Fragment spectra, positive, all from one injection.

spec = Spectrum(spectrum=1, z="1+", precursor_mz=541.3518, mz=[79.055, 81.070, 83.050, 85.065, 91.055, 93.070, 95.086, 105.070, 107.086, 109.065, 109.102, 115.076, 119.086, 121.065, 121.101, 123.081, 123.117, 127.039, 127.073, 131.086, 133.101, 135.080, 139.075, 145.101, 149.096, 157.101, 159.117, 161.096, 163.112, 173.132, 187.112, 189.127, 201.127, 313.215, 509.325, 541.346], I=[172, 282, 352, 211, 199, 580, 559, 427, 474, 228, 239, 251, 388, 337, 289, 373, 236, 208, 1000, 257, 293, 257, 243, 287, 189, 195, 198, 235, 320, 185, 480, 295, 217, 200, 174, 240], ann=["C6H7+", "C6H9+", "C5H7O+", "C5H9O+", "C7H7+", "C7H9+", "C7H11+", "C8H9+", "C8H11+", "C7H9O+", "C8H13+", "C6H11O2+", "C9H11+", "C8H9O+", "C9H13+", "C8H11O+", "C9H15+", "C6H7O3+", "", "C10H11+", "C10H13+", "C9H11O+", "C8H11O2+", "C11H13+", "C10H13O+", "C12H13+", "C12H15+", "C11H13O+", "C11H15O+", "C13H17+", "C13H15O+", "C13H17O+", "C14H17O+", "", "", ""])
Interpretation: C33H49O6+; most likely C33H48O6 as [M+H]+. No structure assigned. (p = 0.72). It comes off at 11.6 min.
Candidates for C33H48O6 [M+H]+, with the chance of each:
- Leptomycin, CCC(C=CC1OC(=O)C=CC1C)=CC(C)CC=CC(C)=CC(C)C(=O)C(C)C(O)C(C)CC(C)=CC(=O)O 19%
- something else 81%

spec = Spectrum(spectrum=2, z="1+", precursor_mz=259.2016, mz=[71.086, 79.055, 81.071, 83.086, 85.102, 87.045, 91.055, 93.071, 95.086, 97.102, 105.070, 107.086, 109.102, 117.071, 119.086, 128.063, 129.070, 131.086, 133.102, 143.086, 145.101, 147.118, 157.102, 159.080, 159.117, 171.081, 171.117, 173.133, 185.134, 198.186, 199.076, 199.149, 241.123, 241.159, 241.196, 259.203], I=[636, 62, 67, 70, 450, 107, 64, 120, 137, 81, 184, 122, 102, 71, 140, 58, 98, 169, 114, 124, 109, 78, 121, 72, 128, 65, 97, 100, 109, 100, 186, 107, 59, 140, 113, 1000], ann=["C5H11+ (loss of C8H16N2O3)", "C6H7+ (loss of C7H20N2O3)", "C6H9+ (loss of C7H18N2O3)", "C6H11+ (loss of C7H16N2O3)", "C6H13+ (loss of C7H14N2O3)", "C4H7O2+ (loss of C9H20N2O)", "C7H7+ (loss of C6H20N2O3)", "C7H9+ (loss of C6H18N2O3)", "C7H11+ (loss of C6H16N2O3)", "C7H13+ (loss of C6H14N2O3)", "C8H9+ (loss of C5H18N2O3)", "C8H11+ (loss of C5H16N2O3)", "C8H13+ (loss of C5H14N2O3)", "C9H9+ (loss of C4H18N2O3)", "C9H11+ (loss of C4H16N2O3)", "", "C10H9+ (loss of C3H18N2O3)", "C10H11+ (loss of C3H16N2O3)", "C10H13+ (loss of C3H14N2O3)", "", "C11H13+ (loss of C2H14N2O3)", "C11H15+ (loss of C2H12N2O3)", "", "", "C12H15+ (loss of CH12N2O3)", "", "", "", "", "C12H24NO+ (loss of CH3NO2)", "", "", "", "", "", "C13H27N2O3+ (precursor)"])
Interpretation: C13H27N2O3+; most likely C13H26N2O3 as [M+H]+. No structure assigned. (p = 0.74). It comes off at 11.6 min.

spec = Spectrum(spectrum=3, z="1+", precursor_mz=860.4738, mz=[87.045, 95.050, 105.070, 127.073, 151.073, 195.004, 196.058, 378.188, 379.191, 393.706, 396.199, 397.203, 487.265, 488.269, 512.226, 530.715, 775.451], I=[175, 150, 125, 146, 258, 122, 261, 313, 357, 131, 347, 325, 625, 1000, 121, 131, 125], ann=["C4H7O2+", "C6H7O+", "C8H9+", "C5H12NaO2+", "C7H12NaO2+", "", "C7H11NNaO4+", "", "C24H27O4+", "", "C18H31NNaO7+", "C24H29O5+", "", "", "C26H35NNaO8+", "", ""])
Interpretation: The ion is C44H71NNaO14+. (p = 0.99). It comes off at 11.8 min.

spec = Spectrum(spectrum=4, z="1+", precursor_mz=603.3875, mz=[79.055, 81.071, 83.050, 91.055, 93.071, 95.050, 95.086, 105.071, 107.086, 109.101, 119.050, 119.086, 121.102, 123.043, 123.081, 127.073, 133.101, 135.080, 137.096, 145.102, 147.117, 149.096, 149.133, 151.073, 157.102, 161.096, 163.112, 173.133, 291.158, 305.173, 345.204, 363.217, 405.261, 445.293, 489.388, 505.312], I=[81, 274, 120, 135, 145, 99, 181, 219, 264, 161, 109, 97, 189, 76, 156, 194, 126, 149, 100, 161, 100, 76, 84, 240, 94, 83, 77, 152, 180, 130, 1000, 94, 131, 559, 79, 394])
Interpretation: Low-mass fragments fit 173.133 C13H17+, 163.112 C11H15O+, 161.096 C11H13O+, 157.102 C12H13+, 149.133 C11H17+, 149.096 C10H13O+, 147.117 C11H15+, 145.102 C11H13+, 137.096 C9H13O+, 135.080 C9H11O+, 123.081 C8H11O+, 121.102 C9H13+, 119.086 C9H11+, 109.101 C8H13+, 107.086 C8H11+, 105.071 C8H9+, 95.086 C7H11+, 95.050 C6H7O+, 93.071 C7H9+, 91.055 C7H7+, 83.050 C5H7O+, 79.055 C6H7+. No formula scored well. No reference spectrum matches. It comes off at 11.8 min.

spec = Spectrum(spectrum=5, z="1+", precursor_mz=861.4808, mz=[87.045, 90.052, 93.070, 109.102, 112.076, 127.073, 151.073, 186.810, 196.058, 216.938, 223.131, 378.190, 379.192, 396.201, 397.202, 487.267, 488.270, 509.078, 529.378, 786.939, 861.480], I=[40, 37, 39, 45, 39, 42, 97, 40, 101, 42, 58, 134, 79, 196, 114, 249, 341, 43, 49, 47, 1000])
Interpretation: C44H71NNaO14+; most likely C44H71NO14 as [M+Na]+. No structure assigned. Class: Macrolides and analogues. What was isolated is the M+1 isotope of that ion. (p = 0.90). It comes off at 11.8 min.

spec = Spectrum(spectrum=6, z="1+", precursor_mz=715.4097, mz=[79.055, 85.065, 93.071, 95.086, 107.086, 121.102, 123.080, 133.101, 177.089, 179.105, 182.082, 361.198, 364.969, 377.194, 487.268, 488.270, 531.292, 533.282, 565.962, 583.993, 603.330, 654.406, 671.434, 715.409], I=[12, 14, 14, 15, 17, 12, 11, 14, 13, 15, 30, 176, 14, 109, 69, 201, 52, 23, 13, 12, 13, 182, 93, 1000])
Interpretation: Low-mass fragments fit 123.080 C8H11O+, 121.102 C9H13+, 107.086 C8H11+, 95.086 C7H11+, 93.071 C7H9+, 85.065 C5H9O+. No formula scored well. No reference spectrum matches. It comes off at 11.9 min.

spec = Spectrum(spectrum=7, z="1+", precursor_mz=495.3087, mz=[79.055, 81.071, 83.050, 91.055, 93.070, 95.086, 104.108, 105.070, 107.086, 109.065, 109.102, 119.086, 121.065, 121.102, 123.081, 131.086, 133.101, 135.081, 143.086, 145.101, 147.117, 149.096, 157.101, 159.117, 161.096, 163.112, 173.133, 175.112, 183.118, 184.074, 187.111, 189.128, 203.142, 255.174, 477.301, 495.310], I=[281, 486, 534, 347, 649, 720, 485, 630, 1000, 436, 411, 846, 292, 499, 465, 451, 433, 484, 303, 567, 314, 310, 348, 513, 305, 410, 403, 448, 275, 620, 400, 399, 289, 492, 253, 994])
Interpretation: Low-mass fragments fit 173.133 C13H17+, 163.112 C11H15O+, 159.117 C12H15+, 157.101 C12H13+, 149.096 C10H13O+, 147.117 C11H15+, 145.101 C11H13+, 143.086 C11H11+, 135.081 C9H11O+, 133.101 C10H13+, 131.086 C10H11+, 123.081 C8H11O+, 121.102 C9H13+, 121.065 C8H9O+, 119.086 C9H11+, 109.102 C8H13+, 109.065 C7H9O+, 107.086 C8H11+, 105.070 C8H9+, 104.108 C5H14NO+, 95.086 C7H11+, 93.070 C7H9+, 91.055 C7H7+, 83.050 C5H7O+, 81.071 C6H9+, 79.055 C6H7+. Often a marker: 104.108 (choline), 91.055 (benzyl or tropylium); isomers are possible. No formula scored well. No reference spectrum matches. It comes off at 11.9 min.

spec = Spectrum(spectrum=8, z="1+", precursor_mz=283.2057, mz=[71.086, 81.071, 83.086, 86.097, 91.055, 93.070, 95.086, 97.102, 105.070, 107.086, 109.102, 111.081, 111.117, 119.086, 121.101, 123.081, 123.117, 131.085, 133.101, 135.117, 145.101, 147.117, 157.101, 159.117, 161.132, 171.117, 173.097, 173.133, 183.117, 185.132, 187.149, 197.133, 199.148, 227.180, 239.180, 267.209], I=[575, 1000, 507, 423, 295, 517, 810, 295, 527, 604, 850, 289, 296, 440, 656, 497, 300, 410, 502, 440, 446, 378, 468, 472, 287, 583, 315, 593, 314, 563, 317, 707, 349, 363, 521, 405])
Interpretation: Low-mass fragments fit 173.133 C13H17+, 171.117 C13H15+, 159.117 C12H15+, 147.117 C11H15+, 145.101 C11H13+, 135.117 C10H15+, 133.101 C10H13+, 131.085 C10H11+, 123.117 C9H15+, 123.081 C8H11O+, 121.101 C9H13+, 119.086 C9H11+, 111.117 C8H15+, 111.081 C7H11O+, 109.102 C8H13+, 107.086 C8H11+, 105.070 C8H9+, 97.102 C7H13+, 95.086 C7H11+, 93.070 C7H9+, 91.055 C7H7+, 83.086 C6H11+, 81.071 C6H9+, 71.086 C5H11+. Often a marker: 91.055 (benzyl or tropylium); isomers are possible. No formula scored well. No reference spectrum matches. It comes off at 12.0 min.

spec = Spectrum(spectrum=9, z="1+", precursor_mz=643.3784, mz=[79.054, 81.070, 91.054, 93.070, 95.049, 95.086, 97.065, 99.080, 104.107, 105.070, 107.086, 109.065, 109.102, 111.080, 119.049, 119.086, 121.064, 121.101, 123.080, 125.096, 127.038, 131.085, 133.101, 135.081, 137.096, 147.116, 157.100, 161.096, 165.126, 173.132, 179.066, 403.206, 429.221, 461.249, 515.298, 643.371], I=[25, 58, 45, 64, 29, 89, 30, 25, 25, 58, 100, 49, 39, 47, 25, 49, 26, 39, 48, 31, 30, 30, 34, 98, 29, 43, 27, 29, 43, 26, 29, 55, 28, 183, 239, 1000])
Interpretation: Low-mass fragments fit 161.096 C11H13O+, 137.096 C9H13O+, 135.081 C9H11O+, 121.101 C9H13+, 119.086 C9H11+, 111.080 C7H11O+, 109.102 C8H13+, 109.065 C7H9O+, 107.086 C8H11+, 105.070 C8H9+, 104.107 C5H14NO+, 99.080 C6H11O+, 97.065 C6H9O+, 95.086 C7H11+, 95.049 C6H7O+, 93.070 C7H9+, 91.054 C7H7+, 81.070 C6H9+, 79.054 C6H7+. Often a marker: 91.054 (benzyl or tropylium); isomers are possible. No formula scored well. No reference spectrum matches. It comes off at 12.1 min.

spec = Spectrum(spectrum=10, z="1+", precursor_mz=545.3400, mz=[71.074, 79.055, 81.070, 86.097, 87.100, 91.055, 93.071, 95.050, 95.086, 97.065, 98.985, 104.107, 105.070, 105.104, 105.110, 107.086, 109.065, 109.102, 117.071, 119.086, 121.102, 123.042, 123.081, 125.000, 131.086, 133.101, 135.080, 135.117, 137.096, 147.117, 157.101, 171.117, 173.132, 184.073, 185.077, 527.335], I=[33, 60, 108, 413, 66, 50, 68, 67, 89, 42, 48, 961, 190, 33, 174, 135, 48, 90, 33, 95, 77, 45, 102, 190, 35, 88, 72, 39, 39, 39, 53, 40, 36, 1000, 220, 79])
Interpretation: Low-mass fragments fit 135.080 C9H11O+, 133.101 C10H13+, 123.081 C8H11O+, 121.102 C9H13+, 119.086 C9H11+, 109.102 C8H13+, 107.086 C8H11+, 105.070 C8H9+, 104.107 C5H14NO+, 95.086 C7H11+, 95.050 C6H7O+, 93.071 C7H9+, 86.097 C5H12N+, 81.070 C6H9+. Often a marker: 104.107 (choline); isomers are possible. No formula scored well. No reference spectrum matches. It comes off at 12.2 min.

spec = Spectrum(spectrum=11, z="1+", precursor_mz=856.4802, mz=[81.079, 91.055, 93.071, 105.070, 107.086, 130.009, 168.858, 178.231, 184.074, 196.058, 198.128, 214.069, 286.250, 363.135, 378.187, 379.193, 386.329, 501.283, 502.285, 503.289, 667.405], I=[27, 81, 31, 35, 27, 26, 28, 29, 38, 38, 55, 94, 28, 29, 81, 86, 31, 506, 1000, 959, 187], ann=["", "C7H7+", "", "", "", "", "", "", "", "", "C14H16N+", "C7H13NNaO5+", "", "", "", "C24H27O4+", "", "C27H42NaO7+", "", "C28H41NO7+•", ""])
Interpretation: Ion formula probably C45H71NNaO13+. (p = 0.64). It comes off at 12.2 min.
Candidates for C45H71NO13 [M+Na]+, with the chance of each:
- CC=CC1OC(O)(C(C)C(O)C(C)C2OC(=O)C(OC)=CC(C)=CC(C)C(O)C(CC)C=C(C)CC(C)=CC=CC2O)CC(OC2CC(O)C(OC(N)=O)C(C)O2)C1C (in silico) 7%
- CC=CC1OC(O)(C(C)C(O)C(C)C2OC(=O)C(OC)=CC(C)=CC(C)C(O)C(C)C=C(C)CC(C)=CC=CC2OC)CC(OC2CC(O)C(OC(N)=O)C(C)O2)C1C (in silico) 5%
- something else 88%

spec = Spectrum(spectrum=12, z="1+", precursor_mz=341.1736, mz=[71.086, 79.055, 81.070, 83.086, 91.055, 93.070, 95.013, 95.086, 105.070, 107.086, 109.102, 119.049, 119.086, 121.101, 123.081, 123.117, 129.070, 130.074, 131.086, 133.102, 135.117, 145.102, 147.080, 147.117, 148.084, 159.117, 171.117, 173.133, 175.016, 187.016, 227.046, 228.050, 229.061, 284.113, 285.125, 295.085], I=[26, 35, 74, 35, 31, 47, 29, 70, 1000, 30, 49, 30, 32, 46, 21, 41, 35, 28, 21, 37, 24, 33, 31, 44, 26, 25, 21, 22, 122, 73, 21, 76, 155, 52, 399, 29], ann=["", "", "C6H9+", "", "", "C7H9+", "", "C7H11+", "C8H9+", "", "C8H13+", "", "", "C9H13+", "", "C9H15+", "", "", "", "", "", "", "", "C11H15+ (loss of C8H11NaO4)", "", "", "", "", "", "", "", "", "", "", "", ""])
Interpretation: Ion formula probably C19H26NaO4+. Another ion of the same compound would help confirm this. (p = 0.62). It comes off at 12.3 min.

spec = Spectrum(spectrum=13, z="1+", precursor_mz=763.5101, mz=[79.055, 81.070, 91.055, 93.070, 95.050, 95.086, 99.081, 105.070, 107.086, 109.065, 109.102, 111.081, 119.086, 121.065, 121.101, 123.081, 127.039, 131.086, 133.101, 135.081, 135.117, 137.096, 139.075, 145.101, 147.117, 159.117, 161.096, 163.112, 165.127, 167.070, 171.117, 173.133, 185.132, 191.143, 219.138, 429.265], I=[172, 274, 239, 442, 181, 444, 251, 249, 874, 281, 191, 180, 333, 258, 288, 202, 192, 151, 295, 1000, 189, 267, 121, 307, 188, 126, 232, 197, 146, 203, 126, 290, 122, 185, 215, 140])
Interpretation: Low-mass fragments fit 173.133 C13H17+, 163.112 C11H15O+, 159.117 C12H15+, 147.117 C11H15+, 145.101 C11H13+, 137.096 C9H13O+, 135.117 C10H15+, 135.081 C9H11O+, 133.101 C10H13+, 131.086 C10H11+, 127.039 C6H7O3+, 123.081 C8H11O+, 121.101 C9H13+, 121.065 C8H9O+, 119.086 C9H11+, 111.081 C7H11O+, 109.102 C8H13+, 109.065 C7H9O+, 107.086 C8H11+, 105.070 C8H9+, 99.081 C6H11O+, 95.086 C7H11+, 95.050 C6H7O+, 93.070 C7H9+, 91.055 C7H7+, 81.070 C6H9+, 79.055 C6H7+. Often a marker: 91.055 (benzyl or tropylium); isomers are possible. No formula scored well. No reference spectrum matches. It comes off at 12.4 min.

spec = Spectrum(spectrum=14, z="1+", precursor_mz=577.3509, mz=[79.055, 81.070, 91.055, 93.070, 95.050, 95.086, 97.065, 105.071, 107.086, 109.065, 109.101, 119.086, 121.065, 121.102, 123.081, 123.117, 131.086, 133.101, 135.081, 137.096, 143.085, 145.101, 147.117, 149.096, 149.132, 153.055, 157.101, 159.117, 161.096, 171.117, 173.132, 177.091, 183.117, 185.132, 189.127, 201.128], I=[226, 286, 318, 419, 240, 517, 131, 367, 889, 281, 293, 380, 114, 413, 216, 102, 311, 250, 1000, 115, 138, 183, 117, 495, 98, 339, 148, 158, 167, 132, 141, 184, 106, 148, 113, 115], ann=["C6H7+", "C6H9+", "C7H7+", "C7H9+", "C6H7O+", "C7H11+", "C6H9O+", "C8H9+", "C8H11+", "C7H9O+", "C8H13+", "C9H11+", "C8H9O+", "C9H13+", "C8H11O+", "C9H15+", "C10H11+", "C10H13+", "C9H11O+", "C9H13O+", "C11H11+", "C11H13+", "C11H15+", "C10H13O+", "C11H17+", "C8H9O3+", "C12H13+", "C12H15+", "C11H13O+", "C13H15+", "C13H17+", "C11H13O2+", "C14H15+", "C14H17+", "C13H17O+", "C14H17O+"])
Interpretation: Ion formula probably C34H50NaO6+. Another ion of the same compound would help confirm this. (p = 0.81). It comes off at 12.5 min.

spec = Spectrum(spectrum=15, z="1+", precursor_mz=539.3367, mz=[81.071, 83.050, 91.055, 93.070, 95.050, 95.086, 105.070, 107.086, 109.065, 109.102, 110.073, 119.086, 121.065, 121.101, 123.081, 125.096, 127.039, 131.086, 133.101, 135.081, 137.060, 141.091, 145.101, 149.096, 157.101, 159.117, 163.112, 169.086, 173.133, 175.112, 187.112, 189.127, 201.127, 213.164, 313.216, 539.339], I=[484, 381, 384, 1000, 210, 345, 334, 606, 369, 199, 215, 519, 270, 444, 743, 221, 567, 297, 273, 198, 355, 516, 415, 240, 216, 316, 338, 231, 442, 207, 315, 223, 440, 203, 268, 333], ann=["C6H9+", "C5H7O+", "C7H7+", "C7H9+", "C6H7O+", "C7H11+", "C8H9+", "C8H11+", "C7H9O+", "C8H13+", "", "C9H11+", "C8H9O+", "C9H13+", "C8H11O+", "C8H13O+", "C6H7O3+", "C10H11+", "C10H13+", "C9H11O+", "C8H9O2+", "C8H13O2+", "C11H13+", "C10H13O+", "C12H13+", "C12H15+", "C11H15O+", "C9H13O3+", "C13H17+", "C12H15O+", "C13H15O+", "C13H17O+", "C14H17O+", "C16H21+", "", "C33H47O6+ (precursor)"])
Interpretation: Ion formula probably C33H47O6+. (p = 0.79). It comes off at 12.6 min.

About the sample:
Source given for the study: Streptomyces
Acquired on: Q Exactive
Extract: methanol
Dataset: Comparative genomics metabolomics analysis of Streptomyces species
Keywords: Clavulanic acid, Streptomyces, Microbial metabolomics
